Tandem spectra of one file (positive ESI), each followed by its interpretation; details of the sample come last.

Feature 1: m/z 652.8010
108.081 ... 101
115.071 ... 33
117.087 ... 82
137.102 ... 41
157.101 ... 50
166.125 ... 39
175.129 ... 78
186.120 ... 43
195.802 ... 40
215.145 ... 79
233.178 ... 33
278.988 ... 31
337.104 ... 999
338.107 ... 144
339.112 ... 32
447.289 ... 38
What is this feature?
Small ions: 157.101 C12H13+, 108.081 C7H10N+. It comes off at 339 s.

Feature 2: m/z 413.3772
81.064 ... 56
95.080 ... 54
111.111 ... 31
133.101 ... 39 <C10H13+>
135.111 ... 107
147.115 ... 39 <C11H15+>
149.131 ... 28 <C11H17+>
150.132 ... 27
163.111 ... 28 <C11H15O+>
163.144 ... 32
173.129 ... 30
177.156 ... 35
187.145 ... 71
199.148 ... 26 <C15H19+>
201.158 ... 72
203.179 ... 26 <C15H23+>
213.162 ... 97 <C16H21+>
227.179 ... 52 <C17H23+>
232.173 ... 28
233.219 ... 30
247.242 ... 31 <C18H31+>
275.272 ... 125 <C20H35+>
283.243 ... 30 <C21H31+>
285.257 ... 33 <C21H33+>
301.286 ... 27 <C22H37+>
311.272 ... 27 <C23H35+>
385.347 ... 51 <C27H45O+ (loss of C2H4)>
393.353 ... 63
394.342 ... 51
395.369 ... 565 <C29H47+ (loss of H2O)>
396.368 ... 110
396.415 ... 81
397.351 ... 34
411.309 ... 122
411.362 ... 111
413.376 ... 999 <precursor>
Annotation?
Best ion formula, uncertain: C29H49O+. It comes off at 340 s.
Structure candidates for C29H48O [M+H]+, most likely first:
4,4-dimethyl-8,14-cholestadien-3beta-ol, CC(C)CCCC(C)C1CC=C2C3=C(CCC21C)C1(C)CCC(O)C(C)(C)C1CC3, p=0.20
CC(C)CCCC(C)C1CCC2C3=CC=C4C(C)(C)C(O)CCC4(C)C3CCC21C, p=0.05
CC(C)CCCC(C)C1CCC2(C)C3=CCC4C(C)C(O)CCC4(C)C3=CCC12C, p=0.04
not listed, p=0.71

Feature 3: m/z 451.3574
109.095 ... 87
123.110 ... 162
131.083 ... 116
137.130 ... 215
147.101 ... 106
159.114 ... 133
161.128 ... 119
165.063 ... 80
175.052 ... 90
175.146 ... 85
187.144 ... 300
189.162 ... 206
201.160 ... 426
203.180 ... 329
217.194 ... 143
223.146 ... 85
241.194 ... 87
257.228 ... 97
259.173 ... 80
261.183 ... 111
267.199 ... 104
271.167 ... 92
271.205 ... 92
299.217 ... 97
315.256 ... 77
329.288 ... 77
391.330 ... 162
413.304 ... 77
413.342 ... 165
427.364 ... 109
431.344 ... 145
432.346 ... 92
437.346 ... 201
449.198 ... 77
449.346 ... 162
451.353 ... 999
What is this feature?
Best ion formula, uncertain: C31H47O2+. It comes off at 340 s.

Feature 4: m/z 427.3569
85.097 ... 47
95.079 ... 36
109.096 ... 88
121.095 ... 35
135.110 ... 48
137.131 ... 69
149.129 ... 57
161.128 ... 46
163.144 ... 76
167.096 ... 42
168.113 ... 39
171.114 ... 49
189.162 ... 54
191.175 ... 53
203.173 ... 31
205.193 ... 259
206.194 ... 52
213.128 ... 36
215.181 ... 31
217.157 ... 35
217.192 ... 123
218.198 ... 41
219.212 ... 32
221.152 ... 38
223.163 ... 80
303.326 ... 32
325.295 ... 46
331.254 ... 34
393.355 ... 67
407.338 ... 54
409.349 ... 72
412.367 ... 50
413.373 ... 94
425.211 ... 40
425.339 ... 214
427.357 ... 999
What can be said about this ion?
Ion formula C29H47O2+; adduct and structure open. It comes off at 341 s.

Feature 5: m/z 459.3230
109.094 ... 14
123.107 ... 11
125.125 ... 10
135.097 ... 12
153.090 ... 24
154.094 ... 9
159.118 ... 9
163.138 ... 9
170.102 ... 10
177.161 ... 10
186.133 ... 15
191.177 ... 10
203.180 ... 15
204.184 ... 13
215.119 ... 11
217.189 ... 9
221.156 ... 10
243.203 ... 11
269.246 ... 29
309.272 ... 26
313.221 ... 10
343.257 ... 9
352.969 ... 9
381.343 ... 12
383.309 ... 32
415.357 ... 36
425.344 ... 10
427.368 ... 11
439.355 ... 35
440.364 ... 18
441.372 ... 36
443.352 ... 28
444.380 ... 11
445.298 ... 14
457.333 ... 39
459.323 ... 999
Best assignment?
Best ion formula, uncertain: C30H44NaO2+. This ion alone may not settle the call. It comes off at 344 s.

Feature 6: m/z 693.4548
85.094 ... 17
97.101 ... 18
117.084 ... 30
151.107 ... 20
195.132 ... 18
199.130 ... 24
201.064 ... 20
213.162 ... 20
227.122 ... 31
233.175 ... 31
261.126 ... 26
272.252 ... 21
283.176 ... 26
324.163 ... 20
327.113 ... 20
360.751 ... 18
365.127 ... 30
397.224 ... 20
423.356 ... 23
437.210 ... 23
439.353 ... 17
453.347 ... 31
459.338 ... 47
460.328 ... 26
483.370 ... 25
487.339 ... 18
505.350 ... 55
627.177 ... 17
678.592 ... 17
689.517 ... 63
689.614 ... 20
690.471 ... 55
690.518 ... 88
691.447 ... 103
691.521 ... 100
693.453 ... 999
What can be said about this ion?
Ion formula C37H66NaO10+; adduct and structure open. This ion alone may not settle the call. It comes off at 345 s.

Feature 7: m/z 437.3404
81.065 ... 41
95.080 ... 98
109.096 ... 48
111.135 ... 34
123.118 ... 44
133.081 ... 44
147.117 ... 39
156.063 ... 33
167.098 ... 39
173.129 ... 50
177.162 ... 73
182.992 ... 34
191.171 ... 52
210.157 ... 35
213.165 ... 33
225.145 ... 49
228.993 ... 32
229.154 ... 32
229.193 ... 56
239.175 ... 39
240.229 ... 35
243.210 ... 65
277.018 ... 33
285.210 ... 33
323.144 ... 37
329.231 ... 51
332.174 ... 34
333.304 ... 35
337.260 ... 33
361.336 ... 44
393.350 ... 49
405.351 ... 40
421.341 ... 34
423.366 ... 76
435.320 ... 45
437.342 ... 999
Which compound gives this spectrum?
Best ion formula, uncertain: C30H45O2+. A better scan would help confirm this. It comes off at 345 s.

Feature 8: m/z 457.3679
121.095 ... 30
137.128 ... 52
149.129 ... 35
175.147 ... 33
191.170 ... 31
215.176 ... 31
217.191 ... 31
243.210 ... 40
249.184 ... 36
273.180 ... 31
299.186 ... 32
301.219 ... 58
303.220 ... 42
337.253 ... 31
401.337 ... 30
403.248 ... 39
411.364 ... 76 <C29H47O+ (loss of CH2O2)>
437.352 ... 35
439.357 ... 999 <C30H47O2+ (loss of H2O)>
440.360 ... 241
441.368 ... 33
455.357 ... 77
457.368 ... 630 <precursor>
Best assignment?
Ion C30H49O3+, likely [M+H]+ of C30H48O3; structure open. A better scan would help confirm this. It comes off at 346 s.

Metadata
Species: Homo sapiens
Instrument: maXis
Sample metadata: material: skin; clinical group: healthy
Project: DrugMetabolism
Keywords: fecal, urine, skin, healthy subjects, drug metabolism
